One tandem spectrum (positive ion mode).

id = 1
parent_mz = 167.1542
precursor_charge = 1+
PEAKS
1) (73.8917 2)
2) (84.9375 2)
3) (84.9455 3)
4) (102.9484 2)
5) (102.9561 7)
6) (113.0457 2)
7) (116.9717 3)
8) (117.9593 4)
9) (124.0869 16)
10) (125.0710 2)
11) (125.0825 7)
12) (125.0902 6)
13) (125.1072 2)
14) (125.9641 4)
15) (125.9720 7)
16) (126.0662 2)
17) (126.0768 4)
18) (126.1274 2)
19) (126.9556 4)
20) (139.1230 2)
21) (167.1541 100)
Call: Ion formula probably C10H19N2+. This ion alone may not settle the call. Observed at 11.7 min.

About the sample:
MS platform: Q Exactive
Run type: blank
Method: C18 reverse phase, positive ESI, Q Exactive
Study: ABX 3D Mouse Plates 17-21
Keywords: Antibiotics, mouse models
MassIVE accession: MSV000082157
